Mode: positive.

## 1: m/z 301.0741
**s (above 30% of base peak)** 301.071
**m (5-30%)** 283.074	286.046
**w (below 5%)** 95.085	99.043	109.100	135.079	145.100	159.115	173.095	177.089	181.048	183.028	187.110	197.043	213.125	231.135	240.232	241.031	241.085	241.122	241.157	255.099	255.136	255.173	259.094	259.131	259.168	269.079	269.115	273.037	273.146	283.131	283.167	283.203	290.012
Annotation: Small ions: 145.100 C11H13+, 109.100 C8H13+, 95.085 C7H11+. No confident formula. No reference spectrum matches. Observed at 442 s.

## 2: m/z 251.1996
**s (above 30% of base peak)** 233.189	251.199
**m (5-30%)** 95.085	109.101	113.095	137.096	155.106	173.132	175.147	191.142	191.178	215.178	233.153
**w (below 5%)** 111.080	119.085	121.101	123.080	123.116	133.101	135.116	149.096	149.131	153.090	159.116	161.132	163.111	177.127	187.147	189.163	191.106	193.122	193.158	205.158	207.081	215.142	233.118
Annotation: C16H27O2+; most likely C16H26O2 as [M+H]+. No structure assigned. Observed at 470 s.
Assigned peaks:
- 95.085 C7H11+ loss of C9H16O2
- 109.101 C8H13+ loss of C8H14O2
- 111.080 C7H11O+ loss of C9H16O
- 113.095 C7H13O+ loss of C9H14O
- 119.085 C9H11+ loss of C7H16O2
- 121.101 C9H13+ loss of C7H14O2
- 123.080 C8H11O+ loss of C8H16O
- 123.116 C9H15+ loss of C7H12O2
- 133.101 C10H13+ loss of C6H14O2
- 135.116 C10H15+ loss of C6H12O2
- 137.096 C9H13O+ loss of C7H14O
- 149.096 C10H13O+ loss of C6H14O
- 149.131 C11H17+ loss of C5H10O2
- 153.090 C9H13O2+ loss of C7H14
- 155.106 C9H15O2+ loss of C7H12
- 161.132 C12H17+ loss of C4H10O2
- 163.111 C11H15O+ loss of C5H12O
- 173.132 C13H17+ loss of C3H10O2
- 175.147 C13H19+ loss of C3H8O2
- 177.127 C12H17O+ loss of C4H10O
- 187.147 C14H19+ loss of C2H8O2
- 189.163 C14H21+ loss of C2H6O2
- 191.142 C13H19O+ loss of C3H8O
- 191.178 C14H23+ loss of C2H4O2
- 193.122 C12H17O2+ loss of C4H10
- 193.158 C13H21O+ loss of C3H6O
- 205.158 C14H21O+ loss of C2H6O
- 215.178 C16H23+ loss of 2 H2O
- 233.189 C16H25O+ loss of H2O
- 251.199 C16H27O2+ precursor

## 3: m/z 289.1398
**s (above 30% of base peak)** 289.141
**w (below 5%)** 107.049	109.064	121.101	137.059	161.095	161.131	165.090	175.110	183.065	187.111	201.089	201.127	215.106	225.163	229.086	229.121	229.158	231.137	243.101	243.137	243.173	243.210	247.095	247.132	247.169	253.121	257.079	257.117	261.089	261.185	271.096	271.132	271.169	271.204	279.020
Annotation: The ion is C15H22NaO4+. Another ion of the same compound would help confirm this. Observed at 439 s.

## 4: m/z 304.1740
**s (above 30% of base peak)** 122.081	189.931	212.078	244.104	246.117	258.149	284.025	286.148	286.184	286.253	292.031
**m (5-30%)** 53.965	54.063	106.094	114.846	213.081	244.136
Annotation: Best ion formula, uncertain: C14H26NO6+. A better scan would help confirm this. Observed at 456 s.

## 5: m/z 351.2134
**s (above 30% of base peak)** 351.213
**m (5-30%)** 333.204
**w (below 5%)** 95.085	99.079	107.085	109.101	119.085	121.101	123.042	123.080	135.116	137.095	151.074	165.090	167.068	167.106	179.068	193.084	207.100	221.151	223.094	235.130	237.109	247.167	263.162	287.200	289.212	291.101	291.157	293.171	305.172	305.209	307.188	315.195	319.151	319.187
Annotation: Mass differences fit H2O to 333.204, CH4O to 319.187, C2H6O to 305.172. Small ions: 137.095 C9H13O+, 135.116 C10H15+, 123.080 C8H11O+, 121.101 C9H13+, 119.085 C9H11+, 109.101 C8H13+, 107.085 C8H11+, 95.085 C7H11+. No confident formula. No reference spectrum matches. Observed at 482 s.

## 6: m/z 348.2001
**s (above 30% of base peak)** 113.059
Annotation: Best ion formula, uncertain: C16H30NO7+. A better scan would help confirm this. Observed at 456 s.
Assigned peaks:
- 113.059 C6H9O2+

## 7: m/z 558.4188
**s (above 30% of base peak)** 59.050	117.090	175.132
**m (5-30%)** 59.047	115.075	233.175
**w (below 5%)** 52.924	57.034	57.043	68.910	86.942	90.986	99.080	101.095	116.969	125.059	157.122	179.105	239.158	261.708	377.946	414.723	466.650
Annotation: [M+NH4]+ of C27H56O10; best candidate, uncertain: PPG (9), CC(O)COC(C)COC(C)COC(C)COC(C)COC(C)COC(C)COC(C)COC(C)CO. Observed at 470 s.
Assigned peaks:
- 57.034 C3H5O+
- 59.050 C3H7O+
- 99.080 C6H11O+
- 101.095 C6H13O+
- 115.075 C6H11O2+
- 117.090 C6H13O2+
- 157.122 C9H17O2+
- 175.132 C9H19O3+
- 233.175 C12H25O4+
Ranked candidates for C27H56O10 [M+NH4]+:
- PPG (9), CC(O)COC(C)COC(C)COC(C)COC(C)COC(C)COC(C)COC(C)COC(C)CO, p=0.70
- other, p=0.30

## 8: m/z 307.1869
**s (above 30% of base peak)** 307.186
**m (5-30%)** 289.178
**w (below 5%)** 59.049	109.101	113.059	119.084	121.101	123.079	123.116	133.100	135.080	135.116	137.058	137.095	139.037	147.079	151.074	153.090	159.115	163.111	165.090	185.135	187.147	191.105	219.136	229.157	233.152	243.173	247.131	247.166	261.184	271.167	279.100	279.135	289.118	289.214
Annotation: The ion is C16H28NaO4+. A better scan would help confirm this. Observed at 484 s.

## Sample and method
Source given for the study: environmental samples
Acquired on: LTQ Orbitrap Elite
Material: sea spray aerosol on filter
Dataset: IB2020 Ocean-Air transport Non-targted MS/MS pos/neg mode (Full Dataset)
